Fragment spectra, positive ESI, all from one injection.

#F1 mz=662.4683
strong (>30%): 115.0756 [C6H11O2+] 117.0912 [C6H13O2+] 175.1328 [C9H19O3+]
medium (5-30%): 75.0447 [C3H7O2+] 89.0602 [C4H9O2+] 97.0652 [C6H9O+] 99.0807 [C6H11O+] 101.0966 [C6H13O+] 133.0859 [C6H13O3+] 147.1015 [C7H15O3+] 157.1222 [C9H17O2+] 173.1167 [C9H17O3+] 233.1748 [C12H25O4+] 263.1851 [C13H27O5+]
Annotation: Ion C31H68NO13+, likely [M+NH4]+ of C31H64O13; structure open. RT = 559 s

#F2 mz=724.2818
strong (>30%): 137.0234 [C7H5O3+] 141.1023 [C7H13N2O+] 194.0812 [C10H12NO3+] 277.1185 [C14H17N2O4+] 487.2190 724.2828 [C35H42N5O12+ (precursor)]
medium (5-30%): 115.0869 [C5H11N2O+] 159.1133 [C7H15N2O2+] 210.0762 [C10H12NO4+] 233.0916 307.1774 351.2032 443.1924 588.2668 [C28H38N5O9+]
Annotation: Tentative composition C35H42N5O12+. RT = 563 s

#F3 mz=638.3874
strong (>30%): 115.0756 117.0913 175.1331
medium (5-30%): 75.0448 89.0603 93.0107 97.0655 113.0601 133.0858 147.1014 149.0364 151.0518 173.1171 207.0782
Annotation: By mass alone: 117.0913 C6H13O2+, 115.0756 C6H11O2+, 113.0601 C6H9O2+, 97.0655 C6H9O+, 89.0603 C4H9O2+, 75.0448 C3H7O2+. RT = 567 s

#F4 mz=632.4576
strong (>30%): 117.0913 [C6H13O2+] 175.1325 [C9H19O3+]
medium (5-30%): 78.0138 78.0195 78.0241 78.0279 101.0965 [C6H13O+] 115.0757 [C6H11O2+] 173.1174 [C9H17O3+] 233.1748 [C12H25O4+] 312.0540 312.0912 312.1224
weak (<5%): 189.8628
Annotation: Tentative composition C30H66NO12+. RT = 567 s

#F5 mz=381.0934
strong (>30%): 190.0320 [C10H8NOS+] 363.0829 [C17H19N2O3S2+ loss of H2O] 381.0938 [C17H21N2O4S2+ (precursor)]
medium (5-30%): 191.0397 301.1004 [C16H17N2O2S+ loss of CH4O2S]
weak (<5%): 120.0448 178.0324 231.0585 244.0464 312.0242 312.0581
Annotation: Tentative composition C17H21N2O4S2+. RT = 568 s

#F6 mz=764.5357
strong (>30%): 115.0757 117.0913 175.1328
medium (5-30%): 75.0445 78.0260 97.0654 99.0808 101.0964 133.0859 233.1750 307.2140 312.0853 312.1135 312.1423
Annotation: By mass alone: 117.0913 C6H13O2+, 115.0757 C6H11O2+, 101.0964 C6H13O+, 99.0808 C6H11O+, 97.0654 C6H9O+, 75.0445 C3H7O2+. RT = 571 s

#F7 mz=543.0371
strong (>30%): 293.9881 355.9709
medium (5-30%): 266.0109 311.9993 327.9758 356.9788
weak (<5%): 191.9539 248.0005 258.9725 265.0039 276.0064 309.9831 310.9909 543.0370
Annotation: Likely inorganic or metal-containing ion. RT = 575 s

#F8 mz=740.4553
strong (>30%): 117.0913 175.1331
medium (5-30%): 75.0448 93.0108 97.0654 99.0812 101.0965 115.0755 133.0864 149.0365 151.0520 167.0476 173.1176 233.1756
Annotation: Candidate ion formulas, none certain: C37H67NNaO12+ (score 0.11, explains 91%). By mass alone: 133.0864 C6H13O3+, 117.0913 C6H13O2+, 101.0965 C6H13O+, 99.0812 C6H11O+, 97.0654 C6H9O+, 75.0448 C3H7O2+. RT = 576 s

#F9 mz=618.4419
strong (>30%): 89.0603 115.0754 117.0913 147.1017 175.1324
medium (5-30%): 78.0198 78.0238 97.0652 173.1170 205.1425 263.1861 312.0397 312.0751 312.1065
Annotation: By mass alone: 117.0913 C6H13O2+, 97.0652 C6H9O+, 89.0603 C4H9O2+. RT = 576 s

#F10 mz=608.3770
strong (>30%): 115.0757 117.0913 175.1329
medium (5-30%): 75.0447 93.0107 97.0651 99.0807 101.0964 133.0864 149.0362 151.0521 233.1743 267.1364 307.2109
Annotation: By mass alone: 133.0864 C6H13O3+, 117.0913 C6H13O2+, 115.0757 C6H11O2+, 101.0964 C6H13O+, 99.0807 C6H11O+, 97.0651 C6H9O+, 75.0447 C3H7O2+. RT = 577 s

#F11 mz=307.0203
strong (>30%): 203.0272 [C10H7N2OS+] 219.9884 [C10H6NOS2+ loss of C3H5NO2] 261.0150 [C12H9N2OS2+ loss of CH2O2] 307.0211 [C13H11N2O3S2+ (precursor)]
medium (5-30%): 87.0268 229.0427 [C12H9N2OS+ loss of CH2O2S]
weak (<5%): 85.0111 86.9904 [C3H3OS+] 105.0009 141.9780 [C5H4NS2+] 175.0322 222.0225 263.0314 289.0467
Annotation: [M+H]+ of C13H10N2O3S2; best candidate, uncertain: O=C(O)C1CSC(c2csc(-c3ccccc3O)n2)=N1. Class: Carboxylic acids and derivatives. RT = 583 s.
Chance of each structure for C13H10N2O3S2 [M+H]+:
  55% O=C(O)C1CSC(c2csc(-c3ccccc3O)n2)=N1
  6% C=COc1ccc2nc(C3=NC(C(=O)O)CS3)sc2c1
  3% O=C(O)C1CSC(C=Cc2nc3ccc(O)cc3s2)=N1
  36% something else

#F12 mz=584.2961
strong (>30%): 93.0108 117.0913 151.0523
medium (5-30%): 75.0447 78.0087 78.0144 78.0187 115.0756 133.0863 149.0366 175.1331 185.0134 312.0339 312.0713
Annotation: By mass alone: 133.0863 C6H13O3+, 117.0913 C6H13O2+, 115.0756 C6H11O2+, 75.0447 C3H7O2+. RT = 586 s

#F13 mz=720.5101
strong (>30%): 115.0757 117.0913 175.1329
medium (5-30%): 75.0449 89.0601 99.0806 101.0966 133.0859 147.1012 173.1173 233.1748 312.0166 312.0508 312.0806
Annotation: By mass alone: 117.0913 C6H13O2+, 115.0757 C6H11O2+, 101.0966 C6H13O+, 89.0601 C4H9O2+, 75.0449 C3H7O2+. RT = 590 s

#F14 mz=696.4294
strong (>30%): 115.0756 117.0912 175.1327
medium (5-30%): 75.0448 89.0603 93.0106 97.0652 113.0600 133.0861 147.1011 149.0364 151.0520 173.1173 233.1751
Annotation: By mass alone: 117.0912 C6H13O2+, 115.0756 C6H11O2+, 113.0600 C6H9O2+, 97.0652 C6H9O+, 89.0603 C4H9O2+, 75.0448 C3H7O2+. RT = 603 s

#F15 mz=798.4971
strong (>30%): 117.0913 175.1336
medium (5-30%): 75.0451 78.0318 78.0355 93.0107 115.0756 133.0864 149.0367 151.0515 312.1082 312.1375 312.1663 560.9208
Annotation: By mass alone: 133.0864 C6H13O3+, 117.0913 C6H13O2+, 115.0756 C6H11O2+, 75.0451 C3H7O2+. RT = 608 s

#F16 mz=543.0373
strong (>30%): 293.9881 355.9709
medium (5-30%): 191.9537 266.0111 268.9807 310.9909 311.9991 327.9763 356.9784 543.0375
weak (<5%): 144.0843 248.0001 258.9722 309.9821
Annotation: Likely inorganic or metal-containing ion. RT = 610 s

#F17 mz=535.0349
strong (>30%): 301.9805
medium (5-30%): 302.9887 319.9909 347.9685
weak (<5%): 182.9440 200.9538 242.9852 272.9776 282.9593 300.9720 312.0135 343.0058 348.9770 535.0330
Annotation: Likely inorganic or metal-containing ion. RT = 613 s

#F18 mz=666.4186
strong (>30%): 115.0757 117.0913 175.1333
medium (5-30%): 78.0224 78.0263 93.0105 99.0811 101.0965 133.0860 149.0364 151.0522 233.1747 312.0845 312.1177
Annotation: By mass alone: 117.0913 C6H13O2+, 115.0757 C6H11O2+, 101.0965 C6H13O+, 99.0811 C6H11O+. RT = 616 s

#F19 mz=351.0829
strong (>30%): 186.0583 [C8H12NO2S+] 198.0583 [C9H12NO2S+] 351.0830 [C16H19N2O3S2+ (precursor)]
medium (5-30%): 180.0479 [C9H10NOS+] 190.0321 [C10H8NOS+] 232.0458 [C9H14NO2S2+]
weak (<5%): 110.0603 114.0375 120.0447 140.0527 142.0323 168.0478 [C8H10NOS+] 224.0194 312.0905
Annotation: Ion C16H19N2O3S2+, likely [M+H]+ of C16H18N2O3S2; structure open. RT = 617 s

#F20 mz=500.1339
strong (>30%): 190.0320 [C10H8NOS+] 365.0988 [C17H21N2O3S2+] 500.1344 [C21H30N3O5S3+ (precursor)]
medium (5-30%): 136.0431 [C4H10NO2S+] 161.0710 [C9H9N2O+] 186.0583 [C8H12NO2S+] 200.0743 [C9H14NO2S+] 207.0583 [C10H11N2OS+] 212.0740 [C10H14NO2S+] 294.0832 [C11H20NO4S2+] 295.0585 [C13H15N2O2S2+] 311.2585 312.0178 [C13H14NO2S3+] 383.1099 [C17H23N2O4S2+]
Annotation: Ion C21H30N3O5S3+, likely [M+H]+ of C21H29N3O5S3; structure open. RT = 619 s

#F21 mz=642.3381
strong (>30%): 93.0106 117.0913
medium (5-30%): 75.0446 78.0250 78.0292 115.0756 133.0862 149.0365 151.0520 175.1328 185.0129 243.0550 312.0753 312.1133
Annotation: By mass alone: 117.0913 C6H13O2+, 75.0446 C3H7O2+. RT = 623 s

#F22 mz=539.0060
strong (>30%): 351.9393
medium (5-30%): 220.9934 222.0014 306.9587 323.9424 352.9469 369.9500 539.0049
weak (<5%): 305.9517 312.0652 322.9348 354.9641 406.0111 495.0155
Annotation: Likely inorganic or metal-containing ion. RT = 632 s

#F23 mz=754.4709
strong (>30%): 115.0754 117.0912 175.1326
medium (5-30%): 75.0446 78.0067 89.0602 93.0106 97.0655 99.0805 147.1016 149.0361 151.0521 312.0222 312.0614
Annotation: By mass alone: 97.0655 C6H9O+, 89.0602 C4H9O2+, 75.0446 C3H7O2+. RT = 633 s

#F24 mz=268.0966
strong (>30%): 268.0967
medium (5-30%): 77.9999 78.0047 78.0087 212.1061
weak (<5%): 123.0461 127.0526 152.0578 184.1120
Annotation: Tentative composition C16H14NO3+. RT = 635 s

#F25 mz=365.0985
strong (>30%): 212.0739 [C10H14NO2S+] 365.0987 [C17H21N2O3S2+ (precursor)]
medium (5-30%): 190.0320 [C10H8NOS+] 200.0739 [C9H14NO2S+] 246.0615 [C10H16NO2S2+]
weak (<5%): 112.0216 142.0323 154.0683 182.0633 [C9H12NOS+] 186.0580
Annotation: Tentative composition C17H21N2O3S2+. RT = 646 s

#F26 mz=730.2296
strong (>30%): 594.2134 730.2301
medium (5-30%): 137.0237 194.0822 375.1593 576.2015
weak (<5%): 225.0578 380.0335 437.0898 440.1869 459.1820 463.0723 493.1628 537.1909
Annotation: Candidate ion formulas, none certain: C42H36NO11+ (score 0.34, explains 90%); C30H40N3O18+ (score 0.30, explains 96%). RT = 666 s

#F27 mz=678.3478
strong (>30%): 105.0339 [C7H5O+] 267.1745 [C19H23O+] 295.1691 [C20H23O2+] 313.1797 [C20H25O3+] 331.1900 [C20H27O4+]
medium (5-30%): 161.0962 [C11H13O+] 183.1170 [C14H15+] 197.1330 [C15H17+] 211.1115 [C15H15O+] 225.1273 [C16H17O+] 277.1591 [C20H21O+] 285.1857 [C19H25O2+] 312.0876 [C17H14NO5+] 312.1215 [C15H20O7+•]
Annotation: Tentative composition C35H52NO12+. RT = 670 s

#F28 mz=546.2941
strong (>30%): 285.2421 [C17H33O3+]
medium (5-30%): 81.0704 [C6H9+] 85.1017 [C6H13+] 95.0859 [C7H11+] 109.1015 [C8H13+] 123.1169 [C9H15+] 211.2055 [C14H27O+] 229.2157 [C14H29O2+] 303.2526 [C17H35O4+] 511.2566 [C23H43O10S+ loss of H2O + NH3]
weak (<5%): 97.1016 [C7H13+] 111.1171 [C8H15+] 137.1326 191.0010
Annotation: A weak lead: SQMG 14:0, C23H44O11S, [M+NH4]+. RT = 673 s

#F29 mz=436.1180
strong (>30%): 190.0321 [C10H8NOS+] 295.0569 [C13H15N2O2S2+] 436.1182 [C20H26N3O2S3+ (precursor)]
medium (5-30%): 142.0324 [C6H8NOS+] 142.0686 [C7H12NS+] 224.0198 [C10H10NOS2+] 230.0667 [C10H16NOS2+]
weak (<5%): 173.0708 176.0196 180.0480 196.0792 222.0036 257.0769 277.0466 [C13H13N2OS2+]
Annotation: Ion C20H26N3O2S3+, likely [M+H]+ of C20H25N3O2S3; structure open. RT = 684 s.
Chance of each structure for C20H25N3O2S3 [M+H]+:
  13% C=CC1(C)CSC(CC(O)C2CSC(C3CSC(c4ccccc4O)=N3)N2)=N1 (in silico)
  5% C=C1CSC(C(C)(C)C(O)C2CSC(C3CSC(c4ccccc4O)=N3)N2)=N1 (in silico)
  82% something else

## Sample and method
Mass spectrometer: Q Exactive
Preparation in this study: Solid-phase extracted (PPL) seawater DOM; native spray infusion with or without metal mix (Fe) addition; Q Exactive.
Treatment: metal mix added
Run type: standard
Method: native electrospray, Q Exactive
Dataset: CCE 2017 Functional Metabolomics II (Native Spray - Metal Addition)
Tags: DOM, Native ESI, Functional Metabolomics
MassIVE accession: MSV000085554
